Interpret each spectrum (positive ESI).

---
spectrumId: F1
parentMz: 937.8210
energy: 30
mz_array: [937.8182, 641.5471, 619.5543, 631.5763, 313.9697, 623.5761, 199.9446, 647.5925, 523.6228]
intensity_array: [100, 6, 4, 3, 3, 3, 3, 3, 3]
ion: ["C59H110NaO6+ precursor", "C40H74NaO4+", null, "C43H76NaO+", null, "C43H75O2+", null, "C40H80NaO4+", null]
Assignment: Tentative composition C59H110NaO6+. Eluted at 21.6 min.

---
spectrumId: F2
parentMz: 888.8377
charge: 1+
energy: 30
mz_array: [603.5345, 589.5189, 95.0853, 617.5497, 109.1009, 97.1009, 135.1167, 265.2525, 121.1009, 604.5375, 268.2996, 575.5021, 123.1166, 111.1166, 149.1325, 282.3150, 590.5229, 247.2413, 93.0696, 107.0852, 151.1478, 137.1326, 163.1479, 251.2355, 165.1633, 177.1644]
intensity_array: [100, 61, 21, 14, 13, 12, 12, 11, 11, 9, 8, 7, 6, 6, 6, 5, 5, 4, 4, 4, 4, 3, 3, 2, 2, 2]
ion: ["C39H71O4+", "C38H69O4+", "C7H11+", "C40H73O4+", "C8H13+", "C7H13+", "C10H15+", "C18H33O+", "C9H13+", null, "C18H38N+", "C37H67O4+", "C9H15+", "C8H15+", "C11H17+", "C19H40N+", null, "C18H31+", null, null, null, null, null, null, null, null]
Assignment: Tentative composition C57H110NO5+. Eluted at 21.6 min.

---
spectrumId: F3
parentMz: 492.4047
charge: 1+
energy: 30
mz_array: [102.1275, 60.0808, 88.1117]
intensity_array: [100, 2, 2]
ion: ["C6H16N+", null, null]
Assignment: Tentative composition C30H54NO4+. Estimated probability 0.67. Eluted at 21.6 min.

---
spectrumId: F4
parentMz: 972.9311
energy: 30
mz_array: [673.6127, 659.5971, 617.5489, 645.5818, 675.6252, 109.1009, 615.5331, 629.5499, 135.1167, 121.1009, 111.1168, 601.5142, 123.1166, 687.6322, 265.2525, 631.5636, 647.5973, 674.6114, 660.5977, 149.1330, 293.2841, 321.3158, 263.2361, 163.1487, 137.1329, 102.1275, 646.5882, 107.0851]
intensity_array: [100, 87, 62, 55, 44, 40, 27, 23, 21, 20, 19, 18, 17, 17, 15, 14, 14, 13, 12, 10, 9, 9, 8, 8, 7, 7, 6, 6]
ion: ["C44H81O4+", "C43H79O4+", "C40H73O4+", "C42H77O4+", null, "C8H13+", null, null, "C10H15+", "C9H13+", "C8H15+", null, "C9H15+", null, "C18H33O+", "C41H75O4+", "C42H79O4+", null, null, "C11H17+", "C20H37O+", null, "C18H31O+", "C12H19+", "C10H17+", "C6H16N+", null, "C8H11+"]
Assignment: Tentative composition C63H122NO5+. Another ion of the same compound would help confirm this. Estimated probability 0.62. The spectrum may be mixed. Eluted at 21.6 min.

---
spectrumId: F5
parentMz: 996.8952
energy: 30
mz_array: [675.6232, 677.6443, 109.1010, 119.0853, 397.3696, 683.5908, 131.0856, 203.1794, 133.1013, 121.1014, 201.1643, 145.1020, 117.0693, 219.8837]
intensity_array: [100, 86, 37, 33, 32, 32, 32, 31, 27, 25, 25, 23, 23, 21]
ion: [null, "C44H85O4+", "C8H13+", "C9H11+", "C28H47N+•", null, "C10H11+", "C15H23+", "C10H13+", "C9H13+", "C15H21+", null, "C9H9+", null]
Assignment: Composition C64H118NO6+; not identified further. Likely class: Glycerolipids. Estimated probability 0.91. Eluted at 21.6 min.

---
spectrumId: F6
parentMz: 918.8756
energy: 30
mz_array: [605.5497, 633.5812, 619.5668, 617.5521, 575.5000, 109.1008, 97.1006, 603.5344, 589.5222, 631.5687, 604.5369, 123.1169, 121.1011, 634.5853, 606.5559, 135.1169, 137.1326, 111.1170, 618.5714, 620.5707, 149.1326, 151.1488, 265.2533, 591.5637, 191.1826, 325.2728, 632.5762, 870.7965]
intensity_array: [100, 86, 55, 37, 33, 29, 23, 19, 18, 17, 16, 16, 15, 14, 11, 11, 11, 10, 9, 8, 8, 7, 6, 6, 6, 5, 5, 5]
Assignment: Tentative composition C59H114NO5+. The spectrum may be mixed. Eluted at 21.6 min.

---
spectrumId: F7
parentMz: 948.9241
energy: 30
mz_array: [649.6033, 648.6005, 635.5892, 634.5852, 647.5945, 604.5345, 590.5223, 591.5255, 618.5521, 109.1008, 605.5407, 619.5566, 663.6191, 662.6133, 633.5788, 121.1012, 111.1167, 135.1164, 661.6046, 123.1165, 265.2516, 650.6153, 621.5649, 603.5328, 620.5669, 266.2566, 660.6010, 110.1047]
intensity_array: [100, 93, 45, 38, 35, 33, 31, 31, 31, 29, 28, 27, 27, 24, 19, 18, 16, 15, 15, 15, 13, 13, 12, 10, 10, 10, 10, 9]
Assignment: Small ions: 135.1164 C10H15+, 123.1165 C9H15+, 121.1012 C9H13+, 111.1167 C8H15+, 109.1008 C8H13+. The spectrum may be mixed. Eluted at 21.6 min.

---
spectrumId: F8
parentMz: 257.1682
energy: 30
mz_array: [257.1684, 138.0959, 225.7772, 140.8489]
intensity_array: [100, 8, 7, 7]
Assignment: Composition C13H25N2OS+; not identified further. A better scan would help confirm this. Eluted at 21.6 min.

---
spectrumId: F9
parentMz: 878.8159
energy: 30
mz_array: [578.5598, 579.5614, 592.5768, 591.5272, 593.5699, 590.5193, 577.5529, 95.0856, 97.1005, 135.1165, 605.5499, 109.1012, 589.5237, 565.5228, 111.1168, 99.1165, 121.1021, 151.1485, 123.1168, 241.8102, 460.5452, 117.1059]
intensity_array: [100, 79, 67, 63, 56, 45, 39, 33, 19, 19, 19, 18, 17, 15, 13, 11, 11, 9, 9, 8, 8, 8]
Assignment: Tentative composition C55H108NO6+. The spectrum may be mixed. Eluted at 21.6 min.

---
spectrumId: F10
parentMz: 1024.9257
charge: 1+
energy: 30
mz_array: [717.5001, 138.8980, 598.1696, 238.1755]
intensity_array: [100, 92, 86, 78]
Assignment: Tentative composition C66H122NO6+. A better scan would help confirm this. Much of the strong signal is not assigned to this ion. Eluted at 21.6 min.

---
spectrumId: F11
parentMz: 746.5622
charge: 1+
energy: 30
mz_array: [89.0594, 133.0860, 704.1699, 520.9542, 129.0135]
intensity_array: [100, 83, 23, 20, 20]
ion: ["C4H9O2+", "C6H13O3+", null, null, null]
Assignment: Likely formula C37H76O13 ([M+NH4]+, ion C37H80NO13+). Estimated probability 0.72. Eluted at 21.6 min.
Chance of each structure for C37H76O13 [M+NH4]+: 11% CCCCCCCCCCCCCOCCOCCOCCOCCOCCOCCOCCOCCOCCOCCOCCOCCO; 89% not listed

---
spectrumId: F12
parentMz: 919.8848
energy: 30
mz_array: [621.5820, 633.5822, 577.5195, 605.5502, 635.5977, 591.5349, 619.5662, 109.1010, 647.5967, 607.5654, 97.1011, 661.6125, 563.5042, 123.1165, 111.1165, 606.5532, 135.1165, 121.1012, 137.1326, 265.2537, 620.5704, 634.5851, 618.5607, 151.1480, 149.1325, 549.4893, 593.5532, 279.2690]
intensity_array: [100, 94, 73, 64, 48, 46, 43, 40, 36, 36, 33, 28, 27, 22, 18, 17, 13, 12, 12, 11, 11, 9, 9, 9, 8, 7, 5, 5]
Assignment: Tentative composition C59H116NO5+. The spectrum may be mixed. Eluted at 21.6 min.

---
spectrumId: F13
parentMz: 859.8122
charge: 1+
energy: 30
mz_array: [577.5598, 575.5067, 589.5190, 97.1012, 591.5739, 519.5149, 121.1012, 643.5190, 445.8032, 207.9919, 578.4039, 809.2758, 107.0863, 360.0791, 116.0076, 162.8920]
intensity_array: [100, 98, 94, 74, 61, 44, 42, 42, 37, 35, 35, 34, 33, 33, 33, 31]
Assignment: Tentative composition C56H107O5+. A better scan would help confirm this. Eluted at 21.6 min.

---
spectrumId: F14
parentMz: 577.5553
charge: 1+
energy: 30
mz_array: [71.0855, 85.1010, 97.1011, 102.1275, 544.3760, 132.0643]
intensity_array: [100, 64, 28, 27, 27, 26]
ion: ["C5H11+", "C6H13+", "C7H13+", null, null, null]
Assignment: Tentative composition C38H73O3+. A better scan would help confirm this. Estimated probability 0.88. Eluted at 21.6 min.
Chance of each structure for C38H74O4 [M+H-H2O]+: 20% Glycol distearate, CCCCCCCCCCCCCCCCCC(=O)OCCOC(=O)CCCCCCCCCCCCCCCCC; 80% not listed

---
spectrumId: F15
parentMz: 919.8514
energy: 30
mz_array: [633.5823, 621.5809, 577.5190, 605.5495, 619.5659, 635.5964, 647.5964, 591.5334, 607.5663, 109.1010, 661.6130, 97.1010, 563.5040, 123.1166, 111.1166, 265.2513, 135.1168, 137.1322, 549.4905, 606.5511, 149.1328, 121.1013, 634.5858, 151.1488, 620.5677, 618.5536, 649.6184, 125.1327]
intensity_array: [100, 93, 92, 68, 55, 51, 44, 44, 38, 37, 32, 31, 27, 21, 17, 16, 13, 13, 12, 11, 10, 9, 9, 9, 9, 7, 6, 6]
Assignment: Tentative composition C58H112NO6+. The spectrum may be mixed. Eluted at 21.6 min.

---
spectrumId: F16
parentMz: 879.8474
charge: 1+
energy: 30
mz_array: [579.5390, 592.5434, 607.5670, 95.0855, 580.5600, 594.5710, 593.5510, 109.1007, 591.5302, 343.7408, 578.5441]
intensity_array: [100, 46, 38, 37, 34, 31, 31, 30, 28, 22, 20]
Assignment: Tentative composition C55H111N2O5+. Another ion of the same compound would help confirm this. Eluted at 21.6 min.

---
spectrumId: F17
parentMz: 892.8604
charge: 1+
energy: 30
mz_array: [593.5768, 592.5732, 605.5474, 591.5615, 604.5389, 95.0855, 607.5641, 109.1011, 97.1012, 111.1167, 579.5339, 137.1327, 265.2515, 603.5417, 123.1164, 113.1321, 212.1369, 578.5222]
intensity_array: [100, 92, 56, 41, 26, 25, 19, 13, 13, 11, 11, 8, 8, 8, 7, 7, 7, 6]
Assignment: Composition C57H112NO5+; not identified further. The selected precursor is its M+2 isotope peak. Eluted at 21.6 min.

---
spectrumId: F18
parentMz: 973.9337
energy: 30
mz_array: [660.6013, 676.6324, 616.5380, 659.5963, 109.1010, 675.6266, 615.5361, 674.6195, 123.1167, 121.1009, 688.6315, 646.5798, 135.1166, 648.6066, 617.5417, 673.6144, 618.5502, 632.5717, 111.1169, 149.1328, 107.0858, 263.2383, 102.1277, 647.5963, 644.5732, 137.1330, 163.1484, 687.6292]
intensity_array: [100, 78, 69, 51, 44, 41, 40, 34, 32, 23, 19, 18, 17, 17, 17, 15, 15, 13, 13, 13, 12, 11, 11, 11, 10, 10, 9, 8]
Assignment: Small ions: 135.1166 C10H15+, 123.1167 C9H15+, 121.1009 C9H13+, 111.1169 C8H15+, 109.1010 C8H13+, 107.0858 C8H11+, 102.1277 C6H16N+. The spectrum may be mixed. Eluted at 21.6 min.

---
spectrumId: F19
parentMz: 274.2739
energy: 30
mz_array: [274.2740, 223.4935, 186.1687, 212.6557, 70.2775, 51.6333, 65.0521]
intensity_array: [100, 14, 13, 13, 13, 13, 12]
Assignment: Tentative composition C16H36NO2+. Another ion of the same compound would help confirm this. Eluted at 21.6 min.

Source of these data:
Instrument: Thermo Orbitrap ID-X Tribrid
This injection: run type: pooled QC; method: positive mode lipidomics, C18; chromatography: Reversed phase; Thermo Accucore Vanquish C18+ UHPLC (100 x 2.1mm, 1.5um); material: Worms
Data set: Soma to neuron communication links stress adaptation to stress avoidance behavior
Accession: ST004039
